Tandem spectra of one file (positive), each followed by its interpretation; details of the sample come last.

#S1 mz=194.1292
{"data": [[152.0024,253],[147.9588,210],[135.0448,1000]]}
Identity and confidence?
Tentative composition C10H16N3O+. Observed at 2.0 min.

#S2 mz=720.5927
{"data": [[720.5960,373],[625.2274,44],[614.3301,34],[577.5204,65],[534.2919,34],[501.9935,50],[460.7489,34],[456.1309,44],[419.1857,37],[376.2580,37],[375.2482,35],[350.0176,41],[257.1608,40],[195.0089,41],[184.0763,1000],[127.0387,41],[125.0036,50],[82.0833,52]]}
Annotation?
Likely the lipid PC O-32:0 (C40H82NO7P, [M+H]+). (p = 0.74). Observed at 6.4 min.
Fragment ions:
m/z 720.5960 C40H83NO7P+ precursor
m/z 577.5204 C37H69O4+ loss of C3H14NO3P
m/z 184.0763 C12H10NO+
m/z 127.0387 C6H7O3+

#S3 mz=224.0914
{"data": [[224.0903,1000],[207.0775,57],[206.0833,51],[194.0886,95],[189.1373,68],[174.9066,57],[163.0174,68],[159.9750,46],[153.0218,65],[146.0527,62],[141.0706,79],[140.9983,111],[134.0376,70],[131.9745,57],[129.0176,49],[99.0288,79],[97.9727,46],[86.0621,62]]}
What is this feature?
Tentative composition C9H15NNaO4+. Another ion of the same compound would help confirm this. Observed at 0.5 min.

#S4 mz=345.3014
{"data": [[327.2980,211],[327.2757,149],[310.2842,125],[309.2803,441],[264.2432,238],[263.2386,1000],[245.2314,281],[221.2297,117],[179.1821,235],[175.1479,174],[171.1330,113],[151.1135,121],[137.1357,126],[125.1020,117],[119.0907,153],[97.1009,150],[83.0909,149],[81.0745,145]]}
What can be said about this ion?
Tentative composition C20H41O4+. Observed at 6.0 min.

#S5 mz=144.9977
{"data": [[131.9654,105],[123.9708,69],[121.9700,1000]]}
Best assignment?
Reads as inorganic or metal-containing ion. (p = 0.80). Observed at 10.0 min.

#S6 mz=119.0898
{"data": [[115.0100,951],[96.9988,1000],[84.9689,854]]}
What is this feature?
Tentative composition C6H15S+. This scan alone may not settle the call. Observed at 1.6 min.

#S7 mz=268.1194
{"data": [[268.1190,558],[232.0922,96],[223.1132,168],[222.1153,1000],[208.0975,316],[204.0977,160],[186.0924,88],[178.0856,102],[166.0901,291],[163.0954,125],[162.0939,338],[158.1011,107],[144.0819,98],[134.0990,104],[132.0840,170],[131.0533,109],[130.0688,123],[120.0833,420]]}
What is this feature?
C13H18NO5+; most likely C13H17NO5 as [M+H]+. No structure assigned. Observed at 0.5 min.

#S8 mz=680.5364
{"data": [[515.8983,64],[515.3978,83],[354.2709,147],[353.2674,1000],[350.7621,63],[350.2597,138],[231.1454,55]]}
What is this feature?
Candidate ion formulas, none certain: C40H75NO5P+ (84% of fragment height). Observed at 7.0 min.

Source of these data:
Source: Homo sapiens
Instrument: impact
Study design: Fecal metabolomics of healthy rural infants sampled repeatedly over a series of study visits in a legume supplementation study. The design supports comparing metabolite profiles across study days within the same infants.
Clinical group: healthy
Method: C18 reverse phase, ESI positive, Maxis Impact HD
Extract: ethanol-water (9:1)
Time: day 0
Material: feces
Dataset: Malawi Legume Study
